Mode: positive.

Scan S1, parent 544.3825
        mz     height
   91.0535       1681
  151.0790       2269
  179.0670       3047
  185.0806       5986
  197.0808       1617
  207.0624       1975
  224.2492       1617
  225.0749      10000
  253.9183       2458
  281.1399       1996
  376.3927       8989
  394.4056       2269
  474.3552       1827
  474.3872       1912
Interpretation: Ion formula probably C29H54NO8+. Confidence 0.56. It comes off at 558 s.
Peaks:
m/z 394.4056 C26H52NO+ (C3H2O7 lost)
m/z 376.3927 C26H50N+ (C3H4O8 lost)
m/z 281.1399 C15H21O5+
m/z 225.0749 C11H13O5+
m/z 197.0808 C10H13O4+
m/z 185.0806 C9H13O4+
m/z 91.0535 C7H7+

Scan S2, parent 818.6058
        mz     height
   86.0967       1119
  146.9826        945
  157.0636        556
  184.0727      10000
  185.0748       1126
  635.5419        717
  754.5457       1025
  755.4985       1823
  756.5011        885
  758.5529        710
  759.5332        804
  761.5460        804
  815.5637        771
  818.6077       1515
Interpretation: Likely the lipid PC O-40:7 (C48H84NO7P, [M+H]+). Confidence 0.77. It comes off at 547 s.
Peaks:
m/z 818.6077 C48H85NO7P+ precursor
m/z 761.5460 C45H78O7P+ (C3H7N lost)
m/z 759.5332 C45H76O7P+ (C3H9N lost)
m/z 758.5529 C45H77NO6P+ (C3H8O lost)
m/z 635.5419 C43H71O3+ (C5H14NO4P lost)
m/z 184.0727 C5H15NO4P+
m/z 157.0636 C11H9O+
m/z 86.0967 C5H12N+

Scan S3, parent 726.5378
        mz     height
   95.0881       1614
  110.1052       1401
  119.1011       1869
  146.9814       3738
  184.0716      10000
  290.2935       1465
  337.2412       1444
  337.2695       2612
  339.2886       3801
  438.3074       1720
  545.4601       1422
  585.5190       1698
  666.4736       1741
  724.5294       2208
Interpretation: Tentative formulas, best first: C39H78NNaO7P+ 0.19. Losses from the precursor: C2H8NO4P to 585.5190. It comes off at 496 s.

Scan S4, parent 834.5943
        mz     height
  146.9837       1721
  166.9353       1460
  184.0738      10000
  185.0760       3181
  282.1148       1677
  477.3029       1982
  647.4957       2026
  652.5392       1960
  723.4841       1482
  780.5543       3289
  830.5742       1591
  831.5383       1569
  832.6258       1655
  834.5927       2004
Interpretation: Ion formula probably C48H85NO8P+. A better scan would help confirm this. It comes off at 548 s.

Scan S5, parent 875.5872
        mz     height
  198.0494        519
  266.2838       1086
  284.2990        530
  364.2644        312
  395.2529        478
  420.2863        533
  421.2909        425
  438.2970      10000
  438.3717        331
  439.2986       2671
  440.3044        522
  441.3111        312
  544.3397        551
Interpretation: A weak lead: LPE O-16:1, C21H44NO6P, [2M+H]+. This ion alone may not settle the call. Confidence 0.55. It comes off at 411 s.
Peaks:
m/z 420.2863 C21H43NO5P+
m/z 266.2838 C18H36N+

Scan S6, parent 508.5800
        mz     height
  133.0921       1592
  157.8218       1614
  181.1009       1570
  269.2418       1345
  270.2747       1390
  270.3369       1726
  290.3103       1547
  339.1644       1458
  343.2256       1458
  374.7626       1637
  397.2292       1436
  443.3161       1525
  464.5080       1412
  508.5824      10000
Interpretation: Ion formula probably C35H74N+. A better scan would help confirm this. Some main peaks are unassigned, so the spectrum may be mixed. It comes off at 593 s.

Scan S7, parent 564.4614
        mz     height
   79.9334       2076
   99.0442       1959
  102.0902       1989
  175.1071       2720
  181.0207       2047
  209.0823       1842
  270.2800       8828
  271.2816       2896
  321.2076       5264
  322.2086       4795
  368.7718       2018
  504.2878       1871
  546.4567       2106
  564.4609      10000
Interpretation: Ion formula probably C34H62NO5+. Some main peaks are unassigned, so the spectrum may be mixed. It comes off at 468 s.

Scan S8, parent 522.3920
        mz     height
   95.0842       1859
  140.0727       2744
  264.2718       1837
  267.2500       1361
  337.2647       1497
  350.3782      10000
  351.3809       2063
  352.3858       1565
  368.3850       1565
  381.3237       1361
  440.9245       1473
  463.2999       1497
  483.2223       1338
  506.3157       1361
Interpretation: Ion formula probably C27H57NO6P+. A better scan would help confirm this. It comes off at 553 s.

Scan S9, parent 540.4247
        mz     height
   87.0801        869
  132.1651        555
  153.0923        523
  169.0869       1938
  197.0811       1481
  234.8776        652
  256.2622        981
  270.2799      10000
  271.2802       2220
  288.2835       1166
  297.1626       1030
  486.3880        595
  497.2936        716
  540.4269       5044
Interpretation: Ion formula probably C31H58NO6+. A better scan would help confirm this. Confidence 0.76. It comes off at 477 s.
Peaks:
m/z 540.4269 C31H58NO6+ precursor
m/z 270.2799 C17H36NO+
m/z 256.2622 C16H34NO+
m/z 197.0811 C10H13O4+
m/z 169.0869 C9H13O3+
m/z 87.0801 C5H11O+

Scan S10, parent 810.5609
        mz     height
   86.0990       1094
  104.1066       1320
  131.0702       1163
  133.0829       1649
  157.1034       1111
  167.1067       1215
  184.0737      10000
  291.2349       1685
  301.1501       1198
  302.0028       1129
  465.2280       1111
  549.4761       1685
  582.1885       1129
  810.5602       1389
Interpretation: Ion formula probably C45H81NO9P+. Confidence 0.68. It comes off at 433 s.
Peaks:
m/z 810.5602 C45H81NO9P+ precursor
m/z 184.0737 C5H15NO4P+
m/z 167.1067 C10H15O2+
m/z 131.0702 C6H11O3+
m/z 104.1066 C5H14NO+

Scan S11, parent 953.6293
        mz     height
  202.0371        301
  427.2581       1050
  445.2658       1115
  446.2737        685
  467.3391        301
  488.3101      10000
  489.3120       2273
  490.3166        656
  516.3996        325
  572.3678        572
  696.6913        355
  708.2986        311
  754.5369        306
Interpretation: A weak lead: LPE O-18:1, C23H48NO6P, [2M+Na]+. This ion alone may not settle the call. Confidence 0.50. It comes off at 453 s.

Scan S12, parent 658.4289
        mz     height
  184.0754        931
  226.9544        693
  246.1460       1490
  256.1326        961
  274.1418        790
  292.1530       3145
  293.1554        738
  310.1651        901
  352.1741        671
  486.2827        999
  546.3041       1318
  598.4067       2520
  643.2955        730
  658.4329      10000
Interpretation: Ion formula probably C36H61NNaO8+. This ion alone may not settle the call. Confidence 0.55. It comes off at 586 s.
Peaks:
m/z 658.4329 C36H61NNaO8+ precursor
m/z 598.4067 C34H57NNaO6+ (C2H4O2 lost)
m/z 546.3041 C28H45NNaO8+ (C8H16 lost)
m/z 486.2827 C26H41NNaO6+ (C10H20O2 lost)
m/z 310.1651 C16H24NO5+
m/z 256.1326 C16H18NO2+
m/z 246.1460 C13H21NNaO2+
m/z 184.0754 C12H10NO+

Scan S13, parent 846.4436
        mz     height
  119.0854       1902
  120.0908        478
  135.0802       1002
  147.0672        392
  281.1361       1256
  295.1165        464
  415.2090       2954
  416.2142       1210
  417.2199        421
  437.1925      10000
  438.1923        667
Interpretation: Ion formula probably C48H64NO12+. This ion alone may not settle the call. Confidence 0.72. It comes off at 362 s.
Peaks:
m/z 438.1923 C25H28NO6+
m/z 437.1925 C33H25O+
m/z 415.2090 C24H31O6+
m/z 295.1165 C15H19O6+
m/z 135.0802 C9H11O+
m/z 119.0854 C9H11+

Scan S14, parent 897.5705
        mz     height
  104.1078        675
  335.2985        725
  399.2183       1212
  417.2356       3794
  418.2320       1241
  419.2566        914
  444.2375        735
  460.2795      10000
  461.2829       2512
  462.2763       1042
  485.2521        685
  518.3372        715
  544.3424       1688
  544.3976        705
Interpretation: A weak lead: LPE O-16:1, C21H44NO6P, [2M+Na]+. This ion alone may not settle the call. Confidence 0.56. It comes off at 412 s.
Peaks:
m/z 544.3976 C26H59NO8P+
m/z 518.3372 C23H54NO7P2+
m/z 104.1078 C5H14NO+

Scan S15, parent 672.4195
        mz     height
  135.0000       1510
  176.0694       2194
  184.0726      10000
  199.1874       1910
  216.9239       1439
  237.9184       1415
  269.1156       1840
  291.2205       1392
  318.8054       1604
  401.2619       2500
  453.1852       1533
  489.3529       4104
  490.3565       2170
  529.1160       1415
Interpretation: Ion formula probably C33H64NNaO9P+. Confidence 0.75. It comes off at 474 s.
Peaks:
m/z 489.3529 C28H50NaO5+ (C5H14NO4P lost)

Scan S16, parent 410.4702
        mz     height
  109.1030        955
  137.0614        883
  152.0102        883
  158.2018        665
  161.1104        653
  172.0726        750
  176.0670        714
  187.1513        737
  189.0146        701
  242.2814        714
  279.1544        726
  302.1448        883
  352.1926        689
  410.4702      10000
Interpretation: Ion formula probably C28H60N+. A better scan would help confirm this. It comes off at 587 s.

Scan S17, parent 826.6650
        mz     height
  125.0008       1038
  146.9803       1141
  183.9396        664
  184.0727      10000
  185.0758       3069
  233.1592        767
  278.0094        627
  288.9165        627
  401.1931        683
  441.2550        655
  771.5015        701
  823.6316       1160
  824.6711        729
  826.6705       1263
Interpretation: A weak lead: PC O-40:3, C48H92NO7P, [M+H]+. Confidence 0.58. It comes off at 528 s.
Peaks:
m/z 826.6705 C48H93NO7P+ precursor
m/z 184.0727 C5H15NO4P+
m/z 125.0008 C2H6O4P+

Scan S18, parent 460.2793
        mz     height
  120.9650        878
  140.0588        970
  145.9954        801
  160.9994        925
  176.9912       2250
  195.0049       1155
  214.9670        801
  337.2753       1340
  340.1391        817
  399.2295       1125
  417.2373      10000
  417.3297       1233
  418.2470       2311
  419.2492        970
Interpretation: A weak lead: LPE O-16:1, C21H44NO6P, [M+Na]+. Confidence 0.64. It comes off at 412 s.
Peaks:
m/z 417.2373 C19H39NaO6P+ (C2H5N lost)
m/z 399.2295 C19H37NaO5P+ (C2H7NO lost)
m/z 176.9912 C3H7NaO5P+

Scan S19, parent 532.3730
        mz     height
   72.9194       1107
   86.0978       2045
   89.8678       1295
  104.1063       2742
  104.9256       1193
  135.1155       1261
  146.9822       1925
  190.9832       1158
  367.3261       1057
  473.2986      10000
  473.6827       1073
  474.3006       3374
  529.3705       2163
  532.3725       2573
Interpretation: A weak lead: LPC O-18:0, C26H56NO6P, [M+Na]+. It comes off at 456 s.

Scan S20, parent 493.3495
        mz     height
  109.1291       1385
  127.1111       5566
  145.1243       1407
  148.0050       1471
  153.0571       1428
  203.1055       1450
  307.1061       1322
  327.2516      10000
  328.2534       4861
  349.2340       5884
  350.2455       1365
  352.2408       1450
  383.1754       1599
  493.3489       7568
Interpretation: Ion formula probably C27H50NaO6+. It comes off at 621 s.

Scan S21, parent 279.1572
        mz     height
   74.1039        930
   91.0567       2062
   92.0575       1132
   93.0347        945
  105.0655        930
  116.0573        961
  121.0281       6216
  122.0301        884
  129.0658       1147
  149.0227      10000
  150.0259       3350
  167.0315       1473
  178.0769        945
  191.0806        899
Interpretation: Ion formula probably C16H23O4+. Class: Benzene and substituted derivatives. Confidence 0.68. It comes off at 437 s.
Possible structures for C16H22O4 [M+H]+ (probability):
Diisobutyl phthalate, CC(C)COC(=O)c1ccccc1C(=O)OCC(C)C (7%)
Dibutyl phthalate, CCCCOC(=O)c1ccccc1C(=O)OCCCC (4%)
none of these (89%)
Peaks:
m/z 149.0227 C8H5O3+ (C8H18O lost)
m/z 121.0281 C7H5O2+ (C9H18O2 lost)

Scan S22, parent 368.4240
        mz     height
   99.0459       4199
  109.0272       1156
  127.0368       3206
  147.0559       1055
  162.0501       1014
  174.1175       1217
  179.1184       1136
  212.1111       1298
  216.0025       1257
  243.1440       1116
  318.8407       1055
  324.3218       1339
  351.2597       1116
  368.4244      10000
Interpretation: Ion formula probably C25H54N+. A better scan would help confirm this. Some main peaks are unassigned, so the spectrum may be mixed. It comes off at 592 s.

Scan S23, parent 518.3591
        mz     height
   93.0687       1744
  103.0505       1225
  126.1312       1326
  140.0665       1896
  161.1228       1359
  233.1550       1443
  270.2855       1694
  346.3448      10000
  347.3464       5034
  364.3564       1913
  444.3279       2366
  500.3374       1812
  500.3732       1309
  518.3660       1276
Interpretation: Ion formula probably C27H53NO6P+. A better scan would help confirm this. It comes off at 471 s.

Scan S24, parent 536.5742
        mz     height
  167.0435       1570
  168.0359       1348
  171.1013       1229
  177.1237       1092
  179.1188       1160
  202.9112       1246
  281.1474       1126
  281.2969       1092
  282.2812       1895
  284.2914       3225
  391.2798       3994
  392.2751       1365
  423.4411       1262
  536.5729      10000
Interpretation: Ion formula probably C36H74NO+. A better scan would help confirm this. Some main peaks are unassigned, so the spectrum may be mixed. It comes off at 587 s.

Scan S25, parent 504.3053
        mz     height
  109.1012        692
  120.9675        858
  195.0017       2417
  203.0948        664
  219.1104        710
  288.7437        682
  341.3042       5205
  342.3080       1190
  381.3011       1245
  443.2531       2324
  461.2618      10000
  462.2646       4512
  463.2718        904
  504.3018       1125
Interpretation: A weak lead: LPE 18:0, C23H48NO7P, [M+Na]+. Confidence 0.61. It comes off at 437 s.
Peaks:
m/z 504.3018 C23H48NNaO7P+ precursor
m/z 461.2618 C21H43NaO7P+ (C2H5N lost)
m/z 443.2531 C21H41NaO6P+ (C2H7NO lost)
m/z 341.3042 C21H41O3+ (C2H7NNaO4P lost)
m/z 195.0017 C3H9NaO6P+
m/z 120.9675 C2H2O4P+
m/z 109.1012 C8H13+

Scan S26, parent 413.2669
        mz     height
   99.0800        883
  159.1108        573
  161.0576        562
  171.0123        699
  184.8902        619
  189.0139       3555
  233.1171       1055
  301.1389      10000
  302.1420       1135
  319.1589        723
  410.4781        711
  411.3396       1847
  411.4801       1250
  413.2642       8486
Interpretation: Tentatively Dioctyl Phthalate, CCCCCCCCOC(=O)c1ccccc1C(=O)OCCCCCCCC or a related isomer (C24H38O4, [M+Na]+). Class: Benzene and substituted derivatives. Confidence 0.56. It comes off at 584 s.
Possible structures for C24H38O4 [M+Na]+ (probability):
Dioctyl Phthalate, CCCCCCCCOC(=O)c1ccccc1C(=O)OCCCCCCCC (42%)
Diisooctyl phthalate, CC(C)CCCCCOC(=O)c1ccccc1C(=O)OCCCCCC(C)C (7%)
CCCCCCC(C)OC(=O)c1ccccc1C(=O)OC(C)CCCCCC (5%)
none of these (46%)
Peaks:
m/z 413.2642 C24H38NaO4+ precursor
m/z 301.1389 C16H22NaO4+ (C8H16 lost)
m/z 233.1171 C14H17O3+ (C10H21NaO lost)
m/z 161.0576 C8H10NaO2+
m/z 99.0800 C6H11O+

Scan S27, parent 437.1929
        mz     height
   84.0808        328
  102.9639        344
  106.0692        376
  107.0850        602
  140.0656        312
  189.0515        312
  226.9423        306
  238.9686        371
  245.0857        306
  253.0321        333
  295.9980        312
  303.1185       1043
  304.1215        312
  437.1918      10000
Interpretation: Fragments with one fitting formula: 107.0850 C8H11+, 84.0808 C5H10N+. It comes off at 356 s.

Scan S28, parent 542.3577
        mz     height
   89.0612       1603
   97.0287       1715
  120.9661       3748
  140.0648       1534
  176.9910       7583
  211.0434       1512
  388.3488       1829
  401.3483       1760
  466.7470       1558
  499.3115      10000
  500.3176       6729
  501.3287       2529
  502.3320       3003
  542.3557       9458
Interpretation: Ion formula probably C27H54NNaO6P+. A better scan would help confirm this. It comes off at 501 s.

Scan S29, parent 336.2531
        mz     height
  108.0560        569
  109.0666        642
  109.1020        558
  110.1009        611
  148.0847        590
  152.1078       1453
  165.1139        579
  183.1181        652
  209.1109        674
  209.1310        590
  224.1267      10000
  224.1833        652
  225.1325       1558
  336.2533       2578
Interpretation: Likely formula C20H33NO3 ([M+H]+, ion C20H34NO3+). Confidence 0.83. It comes off at 497 s.
Peaks:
m/z 336.2533 C20H34NO3+ precursor
m/z 224.1267 C12H18NO3+ (C8H16 lost)
m/z 152.1078 C9H14NO+ (C11H20O2 lost)
m/z 109.1020 C8H13+

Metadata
Source: Homo sapiens
Instrument: maXis
Method: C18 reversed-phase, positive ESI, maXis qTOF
Material: sputum
Data set: Cross Sectional CF Sputum Samples
Accession: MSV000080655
